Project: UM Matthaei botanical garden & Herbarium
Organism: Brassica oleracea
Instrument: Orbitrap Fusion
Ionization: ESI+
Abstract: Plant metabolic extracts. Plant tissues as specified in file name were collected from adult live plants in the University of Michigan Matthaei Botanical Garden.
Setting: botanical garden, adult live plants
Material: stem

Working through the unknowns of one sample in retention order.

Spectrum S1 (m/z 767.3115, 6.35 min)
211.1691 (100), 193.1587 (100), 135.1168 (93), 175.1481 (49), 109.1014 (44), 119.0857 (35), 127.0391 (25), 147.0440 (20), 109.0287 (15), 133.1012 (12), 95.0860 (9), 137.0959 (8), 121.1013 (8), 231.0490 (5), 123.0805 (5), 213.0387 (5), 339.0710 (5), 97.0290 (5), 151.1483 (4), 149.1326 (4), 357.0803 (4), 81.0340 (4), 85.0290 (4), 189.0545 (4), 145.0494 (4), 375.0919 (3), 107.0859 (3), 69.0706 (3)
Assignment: Fragments with one fitting formula: 137.0959 C9H13O+, 135.1168 C10H15+, 133.1012 C10H13+, 127.0391 C6H7O3+, 123.0805 C8H11O+, 121.1013 C9H13+, 119.0857 C9H11+, 109.1014 C8H13+, 109.0287 C6H5O2+, 95.0860 C7H11+.

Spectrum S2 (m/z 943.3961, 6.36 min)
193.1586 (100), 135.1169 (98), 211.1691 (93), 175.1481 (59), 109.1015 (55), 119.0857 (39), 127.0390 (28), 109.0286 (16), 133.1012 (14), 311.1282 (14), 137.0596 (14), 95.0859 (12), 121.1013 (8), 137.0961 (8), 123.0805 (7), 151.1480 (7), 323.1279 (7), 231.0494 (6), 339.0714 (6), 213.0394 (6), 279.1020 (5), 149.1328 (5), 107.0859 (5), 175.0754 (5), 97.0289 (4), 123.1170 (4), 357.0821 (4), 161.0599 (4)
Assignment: Fragments with one fitting formula: 151.1480 C11H19+, 149.1328 C11H17+, 137.0961 C9H13O+, 135.1169 C10H15+, 133.1012 C10H13+, 127.0390 C6H7O3+, 123.0805 C8H11O+, 121.1013 C9H13+, 119.0857 C9H11+, 109.1015 C8H13+, 109.0286 C6H5O2+, 107.0859 C8H11+, 95.0859 C7H11+.

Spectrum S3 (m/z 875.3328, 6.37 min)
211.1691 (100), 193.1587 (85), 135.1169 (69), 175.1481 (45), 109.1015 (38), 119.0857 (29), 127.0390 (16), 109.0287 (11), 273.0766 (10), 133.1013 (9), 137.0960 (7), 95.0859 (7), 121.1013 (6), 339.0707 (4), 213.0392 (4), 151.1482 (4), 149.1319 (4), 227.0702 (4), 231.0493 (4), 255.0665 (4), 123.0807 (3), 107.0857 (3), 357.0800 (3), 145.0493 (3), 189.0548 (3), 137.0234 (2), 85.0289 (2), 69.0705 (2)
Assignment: Fragments with one fitting formula: 137.0960 C9H13O+, 135.1169 C10H15+, 133.1013 C10H13+, 127.0390 C6H7O3+, 121.1013 C9H13+, 119.0857 C9H11+, 109.1015 C8H13+, 109.0287 C6H5O2+, 95.0859 C7H11+.

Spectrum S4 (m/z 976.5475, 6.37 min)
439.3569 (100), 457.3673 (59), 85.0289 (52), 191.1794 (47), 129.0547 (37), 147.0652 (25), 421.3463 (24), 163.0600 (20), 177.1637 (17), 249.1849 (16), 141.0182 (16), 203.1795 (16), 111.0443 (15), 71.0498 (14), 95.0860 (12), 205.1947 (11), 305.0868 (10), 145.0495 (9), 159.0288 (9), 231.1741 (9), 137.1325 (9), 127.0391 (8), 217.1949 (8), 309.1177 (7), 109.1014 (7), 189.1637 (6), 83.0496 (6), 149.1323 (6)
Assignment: [M+NH4]+ of C48H78O19; a weak lead is CC1OC(OC2C(OC3C(OC4CCC5(C)C(CCC6(C)C5CC=C5C7CC(C)(CO)C(O)C(O)C7(C)CCC56C)C4(C)C)OC(C(=O)O)C(O)C3O)OC(CO)C(O)C2O)C(O)C(O)C1O or something close to it. (p = 0.51).
Annotated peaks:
  457.3673 = C30H49O3+
  439.3569 = C30H47O2+
  421.3463 = C30H45O+
  309.1177 = C12H21O9+
  305.0868 = C12H17O9+
  249.1849 = C16H25O2+
  231.1741 = C16H23O+
  217.1949 = C16H25+
  205.1947 = C15H25+
  203.1795 = C15H23+
  191.1794 = C14H23+
  189.1637 = C14H21+
  177.1637 = C13H21+
  163.0600 = C6H11O5+
  159.0288 = C6H7O5+
  149.1323 = C11H17+
  147.0652 = C6H11O4+
  145.0495 = C6H9O4+
  141.0182 = C6H5O4+
  137.1325 = C10H17+
  129.0547 = C6H9O3+
  127.0391 = C6H7O3+
  111.0443 = C6H7O2+
  109.1014 = C8H13+
  95.0860 = C7H11+
  85.0289 = C4H5O2+
  83.0496 = C5H7O+
  71.0498 = C4H7O+

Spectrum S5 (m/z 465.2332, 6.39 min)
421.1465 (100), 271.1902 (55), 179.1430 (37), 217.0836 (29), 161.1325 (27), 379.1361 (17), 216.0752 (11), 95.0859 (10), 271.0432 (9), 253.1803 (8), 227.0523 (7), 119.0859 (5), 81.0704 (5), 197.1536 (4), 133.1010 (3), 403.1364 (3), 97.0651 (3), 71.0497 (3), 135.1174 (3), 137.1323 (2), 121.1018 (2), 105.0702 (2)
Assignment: Best ion formula, uncertain: C21H37O11+.

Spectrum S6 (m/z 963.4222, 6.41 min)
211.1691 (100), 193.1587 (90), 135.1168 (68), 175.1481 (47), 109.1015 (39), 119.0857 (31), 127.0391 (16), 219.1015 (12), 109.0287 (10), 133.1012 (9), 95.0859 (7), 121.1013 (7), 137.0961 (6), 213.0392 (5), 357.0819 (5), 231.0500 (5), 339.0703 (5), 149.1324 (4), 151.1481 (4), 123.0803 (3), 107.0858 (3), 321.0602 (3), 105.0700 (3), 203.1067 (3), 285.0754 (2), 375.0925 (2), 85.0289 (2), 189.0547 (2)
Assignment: Fragments with one fitting formula: 137.0961 C9H13O+, 135.1168 C10H15+, 133.1012 C10H13+, 127.0391 C6H7O3+, 121.1013 C9H13+, 119.0857 C9H11+, 109.1015 C8H13+, 109.0287 C6H5O2+, 95.0859 C7H11+.

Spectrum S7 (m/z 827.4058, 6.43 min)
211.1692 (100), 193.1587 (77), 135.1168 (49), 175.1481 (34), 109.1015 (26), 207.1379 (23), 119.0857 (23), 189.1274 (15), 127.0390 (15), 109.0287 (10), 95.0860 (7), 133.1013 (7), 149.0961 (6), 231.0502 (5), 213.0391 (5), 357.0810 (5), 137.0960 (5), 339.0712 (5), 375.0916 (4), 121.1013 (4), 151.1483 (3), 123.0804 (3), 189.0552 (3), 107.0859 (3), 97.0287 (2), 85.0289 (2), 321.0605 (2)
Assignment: Best ion formula, uncertain: C39H64NaO17+. This ion alone may not settle the call. (p = 0.50).
Annotated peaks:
  357.0810 = C15H17O10+
  339.0712 = C15H15O9+
  231.0502 = C9H11O7+
  213.0391 = C9H9O6+
  211.1692 = C13H23O2+
  207.1379 = C13H19O2+
  193.1587 = C13H21O+
  189.1274 = C13H17O+
  175.1481 = C13H19+
  149.0961 = C10H13O+
  137.0960 = C9H13O+
  135.1168 = C10H15+
  133.1013 = C10H13+
  127.0390 = C6H7O3+
  119.0857 = C9H11+
  109.1015 = C8H13+
  109.0287 = C6H5O2+
  95.0860 = C7H11+

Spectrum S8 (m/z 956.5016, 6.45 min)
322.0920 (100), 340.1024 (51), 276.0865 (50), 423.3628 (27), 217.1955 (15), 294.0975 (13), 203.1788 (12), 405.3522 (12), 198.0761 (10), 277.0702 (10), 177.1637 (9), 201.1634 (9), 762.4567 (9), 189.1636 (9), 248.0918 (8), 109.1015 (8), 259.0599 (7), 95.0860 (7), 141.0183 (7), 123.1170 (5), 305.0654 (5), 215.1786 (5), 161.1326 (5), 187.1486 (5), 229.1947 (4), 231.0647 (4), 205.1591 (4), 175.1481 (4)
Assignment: Fragments with one fitting formula: 141.0183 C6H5O4+, 123.1170 C9H15+, 109.1015 C8H13+, 95.0860 C7H11+.

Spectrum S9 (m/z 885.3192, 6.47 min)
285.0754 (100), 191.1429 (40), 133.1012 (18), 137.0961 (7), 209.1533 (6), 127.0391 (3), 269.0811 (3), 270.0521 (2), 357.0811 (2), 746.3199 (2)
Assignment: Fragments with one fitting formula: 137.0961 C9H13O+, 133.1012 C10H13+.

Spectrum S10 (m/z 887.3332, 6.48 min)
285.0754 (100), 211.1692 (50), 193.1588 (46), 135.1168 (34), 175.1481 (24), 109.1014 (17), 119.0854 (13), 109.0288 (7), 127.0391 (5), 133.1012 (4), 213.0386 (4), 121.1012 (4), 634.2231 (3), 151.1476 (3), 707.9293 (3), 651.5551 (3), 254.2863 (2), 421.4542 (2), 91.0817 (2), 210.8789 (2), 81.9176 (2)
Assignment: Fragments with one fitting formula: 135.1168 C10H15+, 127.0391 C6H7O3+, 119.0854 C9H11+, 109.1014 C8H13+, 109.0288 C6H5O2+.

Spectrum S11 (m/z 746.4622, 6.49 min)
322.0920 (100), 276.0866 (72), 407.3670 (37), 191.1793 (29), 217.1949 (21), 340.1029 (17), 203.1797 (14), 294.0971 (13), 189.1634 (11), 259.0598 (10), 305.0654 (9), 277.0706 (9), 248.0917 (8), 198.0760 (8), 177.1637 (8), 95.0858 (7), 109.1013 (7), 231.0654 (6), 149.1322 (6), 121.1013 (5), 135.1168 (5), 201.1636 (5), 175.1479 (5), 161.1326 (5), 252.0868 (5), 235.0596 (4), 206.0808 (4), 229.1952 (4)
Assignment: Fragments with one fitting formula: 149.1322 C11H17+, 135.1168 C10H15+, 121.1013 C9H13+, 109.1013 C8H13+, 95.0858 C7H11+. Formula candidates: C45H64NO8+ 0.26.

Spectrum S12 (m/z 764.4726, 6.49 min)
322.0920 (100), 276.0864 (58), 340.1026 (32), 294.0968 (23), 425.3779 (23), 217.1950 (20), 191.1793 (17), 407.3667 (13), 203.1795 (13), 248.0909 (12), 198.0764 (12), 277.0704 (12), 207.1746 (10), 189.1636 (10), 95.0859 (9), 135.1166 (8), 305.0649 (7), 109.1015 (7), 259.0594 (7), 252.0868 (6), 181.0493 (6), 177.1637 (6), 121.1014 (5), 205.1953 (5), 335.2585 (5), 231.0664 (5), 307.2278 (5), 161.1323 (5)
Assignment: Fragments with one fitting formula: 135.1166 C10H15+, 121.1014 C9H13+, 109.1015 C8H13+, 95.0859 C7H11+.

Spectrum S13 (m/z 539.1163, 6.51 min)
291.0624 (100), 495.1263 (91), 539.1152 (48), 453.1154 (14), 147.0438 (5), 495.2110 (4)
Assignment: [M+Na]+ of C25H24O12; a weak lead is 6'-Malonyl Ononin, COc1ccc(-c2coc3cc(OC4OC(COC(=O)CC(=O)O)C(O)C(O)C4O)ccc3c2=O)cc1 or something close to it. Likely class: Isoflavonoids. (p = 0.64).
Chance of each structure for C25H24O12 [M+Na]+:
  0.64 6'-Malonyl Ononin, COc1ccc(-c2coc3cc(OC4OC(COC(=O)CC(=O)O)C(O)C(O)C4O)ccc3c2=O)cc1
  0.36 none of these
Annotated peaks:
  539.1152 = precursor
  495.1263 = C24H24NaO10+ (CO2 lost)
  453.1154 = C22H22NaO9+ (C3H2O3 lost)
  291.0624 = C16H12NaO4+
  147.0438 = C9H7O2+

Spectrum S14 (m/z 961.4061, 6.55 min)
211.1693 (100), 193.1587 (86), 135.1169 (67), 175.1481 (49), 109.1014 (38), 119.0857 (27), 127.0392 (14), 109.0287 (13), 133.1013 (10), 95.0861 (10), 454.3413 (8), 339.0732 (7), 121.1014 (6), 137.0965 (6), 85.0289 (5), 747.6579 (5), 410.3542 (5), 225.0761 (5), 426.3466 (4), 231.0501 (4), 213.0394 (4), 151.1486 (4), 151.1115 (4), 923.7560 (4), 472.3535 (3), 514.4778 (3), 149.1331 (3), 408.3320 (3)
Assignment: Best ion formula, uncertain: C48H65O20+. (p = 0.59).
Annotated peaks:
  231.0501 = C9H11O7+
  225.0761 = C11H13O5+
  213.0394 = C9H9O6+
  211.1693 = C13H23O2+
  193.1587 = C13H21O+
  175.1481 = C13H19+
  137.0965 = C9H13O+
  135.1169 = C10H15+
  133.1013 = C10H13+
  127.0392 = C6H7O3+
  121.1014 = C9H13+
  119.0857 = C9H11+
  109.1014 = C8H13+
  109.0287 = C6H5O2+
  95.0861 = C7H11+
  85.0289 = C4H5O2+

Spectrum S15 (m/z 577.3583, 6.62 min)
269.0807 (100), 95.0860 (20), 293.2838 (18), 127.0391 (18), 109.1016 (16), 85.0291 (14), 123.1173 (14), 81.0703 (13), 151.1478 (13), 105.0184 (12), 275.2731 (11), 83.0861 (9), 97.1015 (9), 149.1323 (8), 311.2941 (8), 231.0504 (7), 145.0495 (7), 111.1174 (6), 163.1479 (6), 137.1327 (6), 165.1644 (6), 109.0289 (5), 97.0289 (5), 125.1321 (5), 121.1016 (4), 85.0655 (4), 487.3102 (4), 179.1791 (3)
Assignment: Fragments with one fitting formula: 165.1644 C12H21+, 163.1479 C12H19+, 151.1478 C11H19+, 149.1323 C11H17+, 145.0495 C6H9O4+, 137.1327 C10H17+, 127.0391 C6H7O3+, 123.1173 C9H15+, 111.1174 C8H15+, 109.1016 C8H13+, 109.0289 C6H5O2+, 105.0184 C3H5O4+, 97.1015 C7H13+, 95.0860 C7H11+, 83.0861 C6H11+, 81.0703 C6H9+.

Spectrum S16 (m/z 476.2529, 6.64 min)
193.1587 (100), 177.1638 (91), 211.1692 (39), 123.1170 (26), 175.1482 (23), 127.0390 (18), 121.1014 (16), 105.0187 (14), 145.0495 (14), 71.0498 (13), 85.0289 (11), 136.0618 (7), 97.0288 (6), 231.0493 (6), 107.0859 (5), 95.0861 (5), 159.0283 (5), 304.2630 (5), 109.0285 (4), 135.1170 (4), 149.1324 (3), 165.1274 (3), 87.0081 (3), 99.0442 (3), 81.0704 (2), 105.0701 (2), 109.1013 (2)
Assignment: Fragments with one fitting formula: 145.0495 C6H9O4+, 136.0618 C5H6N5+, 127.0390 C6H7O3+, 123.1170 C9H15+, 121.1014 C9H13+, 107.0859 C8H11+, 105.0187 C3H5O4+, 97.0288 C5H5O2+, 85.0289 C4H5O2+. Formula candidates: C19H42NO10S+ 0.47.

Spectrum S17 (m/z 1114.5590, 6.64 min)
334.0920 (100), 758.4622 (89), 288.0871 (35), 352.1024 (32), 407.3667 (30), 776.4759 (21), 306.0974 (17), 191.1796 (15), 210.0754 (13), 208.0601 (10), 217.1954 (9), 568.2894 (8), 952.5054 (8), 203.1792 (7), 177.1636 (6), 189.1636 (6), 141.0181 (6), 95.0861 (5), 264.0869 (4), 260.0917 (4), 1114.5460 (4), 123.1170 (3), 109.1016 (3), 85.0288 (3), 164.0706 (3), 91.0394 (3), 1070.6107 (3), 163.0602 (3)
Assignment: Fragments with one fitting formula: 141.0181 C6H5O4+, 95.0861 C7H11+.

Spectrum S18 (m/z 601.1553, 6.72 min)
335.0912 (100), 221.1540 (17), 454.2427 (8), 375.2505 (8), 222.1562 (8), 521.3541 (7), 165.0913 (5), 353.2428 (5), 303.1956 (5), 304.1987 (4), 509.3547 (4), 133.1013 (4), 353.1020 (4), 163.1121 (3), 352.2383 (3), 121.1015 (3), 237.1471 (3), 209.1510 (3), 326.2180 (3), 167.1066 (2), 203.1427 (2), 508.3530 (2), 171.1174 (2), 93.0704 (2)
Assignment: Best ion formula, uncertain: C29H29O14+. (p = 0.59).
Chance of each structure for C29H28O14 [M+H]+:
  0.10 COc1c(OCO)ccc2c1OC1c3cc4c(cc3OCC21)OC1OC(COC(=O)CC(=O)O)C(O)(CC#C4)C(O)C1O
  0.90 none of these
Annotated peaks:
  335.0912 = C20H15O5+
  221.1540 = C14H21O2+
  165.0913 = C10H13O2+
  133.1013 = C10H13+

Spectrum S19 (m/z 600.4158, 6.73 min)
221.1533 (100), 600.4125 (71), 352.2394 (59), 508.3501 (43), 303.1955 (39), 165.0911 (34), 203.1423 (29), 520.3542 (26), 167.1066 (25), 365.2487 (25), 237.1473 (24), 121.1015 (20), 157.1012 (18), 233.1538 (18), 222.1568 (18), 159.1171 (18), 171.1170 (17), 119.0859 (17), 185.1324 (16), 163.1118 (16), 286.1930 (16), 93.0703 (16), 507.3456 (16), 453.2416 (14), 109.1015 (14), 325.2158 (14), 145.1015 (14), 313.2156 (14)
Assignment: Fragments with one fitting formula: 171.1170 C13H15+, 163.1118 C11H15O+, 159.1171 C12H15+, 157.1012 C12H13+, 145.1015 C11H13+, 121.1015 C9H13+, 119.0859 C9H11+, 109.1015 C8H13+, 93.0703 C7H9+.
